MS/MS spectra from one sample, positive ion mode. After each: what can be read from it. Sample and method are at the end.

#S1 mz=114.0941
strong (>30%): 41.039 [C3H5+ (loss of C3H7NO)] 43.055 [C3H7+ (loss of C3H5NO)] 44.014 [CH2NO+ (loss of C5H10)] 55.055 [C4H7+ (loss of C2H5NO)] 69.070 [C5H9+ (loss of CH3NO)] 79.055 [C6H7+ (loss of H2O + NH3)] 114.092 [precursor]
medium (5-30%): 55.018 [C3H3O+ (loss of C3H9N)] 67.055 [C5H7+ (loss of CH5NO)] 68.050 [C4H6N+ (loss of C2H6O)] 72.081 [C4H10N+ (loss of C2H2O)] 77.039 96.081 [C6H10N+ (loss of H2O)] 97.065 [C6H9O+ (loss of NH3)]
weak (<5%): 42.034 43.018 46.029 70.066 [C4H8N+ (loss of C2H4O)] 71.050 71.086 81.057 86.097
ID: Likely formula C6H11NO ([M+H]+, ion C6H12NO+). Confidence 0.83.

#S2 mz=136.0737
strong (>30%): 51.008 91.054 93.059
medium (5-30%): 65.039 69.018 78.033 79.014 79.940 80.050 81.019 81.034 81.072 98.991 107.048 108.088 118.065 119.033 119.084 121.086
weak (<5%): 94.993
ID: Composition C6H11NNaO+; not identified further. Another ion of the same compound would help confirm this. Much of the strong signal is not assigned to this ion.

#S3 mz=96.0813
strong (>30%): 41.039 [C3H5+ (loss of C3H5N)] 55.055 [C4H7+ (loss of C2H3N)] 77.039 79.055 [C6H7+ (loss of NH3)] 81.057
medium (5-30%): 42.034 [C2H4N+ (loss of C4H6)] 51.023 [C4H3+ (loss of C2H7N)] 53.039 [C4H5+ (loss of C2H5N)] 54.034 [C3H4N+ (loss of C3H6)] 56.050 [C3H6N+ (loss of C3H4)] 67.054 [C5H7+ (loss of CH3N)] 68.050 [C4H6N+ (loss of C2H4)] 69.071 [C5H9+ (loss of HCN)] 80.050 [C5H6N+ (loss of CH4)] 96.081 [precursor]
weak (<5%): 44.050 67.042 94.065
ID: Composition C6H10N+; not identified further. Confidence 0.99.

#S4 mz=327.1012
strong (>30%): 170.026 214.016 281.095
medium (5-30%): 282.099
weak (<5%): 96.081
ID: Neutral losses: CH2O2 to 281.095. Tentative formulas, best first: C14H19N2O5S+ (89% of fragment height). The first would be C14H18N2O5S as [M+H]+. Under C14H19N2O5S+: assigned ions: 281.095 C13H17N2O3S+, 214.016 C8H8NO4S+, 170.026 C7H8NO2S+.

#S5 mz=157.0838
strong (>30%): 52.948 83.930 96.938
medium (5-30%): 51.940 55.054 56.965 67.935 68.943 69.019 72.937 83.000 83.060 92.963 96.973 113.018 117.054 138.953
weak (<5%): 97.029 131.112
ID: Likely inorganic or metal-containing ion. Confidence 0.80.

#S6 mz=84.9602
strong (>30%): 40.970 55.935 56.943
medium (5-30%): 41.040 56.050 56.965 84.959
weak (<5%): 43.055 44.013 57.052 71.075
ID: Likely inorganic or metal-containing ion. Confidence 0.80.

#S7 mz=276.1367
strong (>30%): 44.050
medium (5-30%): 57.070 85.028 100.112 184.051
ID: Low-mass fragments fit 100.112 C6H14N+, 85.028 C4H5O2+, 57.070 C4H9+.

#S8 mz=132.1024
strong (>30%): 43.055 [C3H7+ (loss of C3H7NO2)] 44.050 [C2H6N+ (loss of C4H8O2)] 67.935 86.096 [C5H12N+ (loss of CH2O2)]
medium (5-30%): 42.034 [C2H4N+ (loss of C4H10O2)] 46.987 62.983 77.038 88.013 90.903 117.056
weak (<5%): 41.038 52.940 55.054 [C4H7+ (loss of C2H7NO2)] 55.934 61.928 69.069 71.953 78.034 80.975 86.946 103.005 104.050 115.034 130.064
ID: [M+H]+ of C6H13NO2; probably Leucine, CC(C)CC(N)C(=O)O or a near isomer. Class: Carboxylic acids and derivatives. Confidence 0.76.
Structure candidates for C6H13NO2 [M+H]+, most likely first: Leucine, CC(C)CC(N)C(=O)O (76%) | something else (24%)

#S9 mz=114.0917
strong (>30%): 44.014 [CH2NO+ (loss of C5H10)] 69.034 [C4H5O+ (loss of C2H7N)] 86.061 [C4H8NO+ (loss of C2H4)] 114.091 [precursor]
medium (5-30%): 41.039 [C3H5+ (loss of C3H7NO)] 43.055 [C3H7+ (loss of C3H5NO)] 72.937
weak (<5%): 44.050 55.055 68.050 [C4H6N+ (loss of C2H6O)] 69.070 [C5H9+ (loss of CH3NO)] 112.076
ID: [M+H]+ of C6H11NO, probably Caprolactam, OC1=NCCCCC1. Confidence 0.78.
Structure candidates for C6H11NO [M+H]+, most likely first: Caprolactam, OC1=NCCCCC1 (78%) | 4-methylpiperidin-2-one, CC1CCNC(=O)C1 (8%) | Cyclohexanone oxime, ON=C1CCCCC1 (4%) | something else (10%)

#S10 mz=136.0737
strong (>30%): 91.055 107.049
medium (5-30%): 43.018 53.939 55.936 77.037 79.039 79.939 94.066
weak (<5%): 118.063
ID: Low-mass fragments fit 43.018 C2H3O+.

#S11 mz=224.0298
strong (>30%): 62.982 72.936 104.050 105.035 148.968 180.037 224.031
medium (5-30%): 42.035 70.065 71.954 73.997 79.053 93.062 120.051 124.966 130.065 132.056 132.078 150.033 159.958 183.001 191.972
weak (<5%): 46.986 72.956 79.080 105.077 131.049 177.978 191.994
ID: No confident match or formula.

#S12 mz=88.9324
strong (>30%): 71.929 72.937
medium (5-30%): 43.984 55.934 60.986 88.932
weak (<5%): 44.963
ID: Likely inorganic or metal-containing ion. Confidence 0.80.

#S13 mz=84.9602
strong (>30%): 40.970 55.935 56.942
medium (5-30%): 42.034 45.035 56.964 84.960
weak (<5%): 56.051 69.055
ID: Likely inorganic or metal-containing ion. Confidence 0.80.

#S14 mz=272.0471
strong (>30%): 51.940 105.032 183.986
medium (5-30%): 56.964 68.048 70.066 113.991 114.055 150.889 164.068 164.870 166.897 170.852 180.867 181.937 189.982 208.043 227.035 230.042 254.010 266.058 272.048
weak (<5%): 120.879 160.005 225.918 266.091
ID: Composition C11H11N3NaO2S+; not identified further. Another ion of the same compound would help confirm this.

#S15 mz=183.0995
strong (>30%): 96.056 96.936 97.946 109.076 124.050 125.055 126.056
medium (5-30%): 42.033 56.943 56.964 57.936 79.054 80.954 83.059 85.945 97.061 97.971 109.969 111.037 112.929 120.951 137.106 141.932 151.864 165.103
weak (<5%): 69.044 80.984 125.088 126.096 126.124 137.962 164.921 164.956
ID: Low-mass fragments fit 124.050 C5H6N3O+, 109.076 C6H9N2+, 79.054 C6H7+.

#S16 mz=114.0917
strong (>30%): 44.014 [CH2NO+ (loss of C5H10)] 55.054 [C4H7+ (loss of C2H5NO)] 72.937 86.061 [C4H8NO+ (loss of C2H4)] 114.092 [precursor]
medium (5-30%): 41.039 [C3H5+ (loss of C3H7NO)] 43.055 [C3H7+ (loss of C3H5NO)] 44.050 [C2H6N+ (loss of C4H6O)] 55.019 [C3H3O+ (loss of C3H9N)] 55.935 68.050 [C4H6N+ (loss of C2H6O)] 69.034 [C4H5O+ (loss of C2H7N)] 69.070 [C5H9+ (loss of CH3NO)] 69.997 70.065 [C4H8N+ (loss of C2H4O)] 79.054 [C6H7+ (loss of H2O + NH3)] 96.081 [C6H10N+ (loss of H2O)]
weak (<5%): 40.970 42.035 56.965 57.936 67.053 67.935 67.981 71.051 71.930 72.043 77.038 84.080
ID: Best structure, with high confidence: Caprolactam, OC1=NCCCCC1 (C6H11NO, [M+H]+). Confidence 0.94.
Structure candidates for C6H11NO [M+H]+, most likely first: Caprolactam, OC1=NCCCCC1 (94%) | something else (6%)

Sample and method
Organism: Homo sapiens
MS platform: 6545 Q-TOF LC/MS
This injection: dose: 40 uL injection
Study: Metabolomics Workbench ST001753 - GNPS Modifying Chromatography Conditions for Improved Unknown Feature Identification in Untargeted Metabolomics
Tags: GNPS
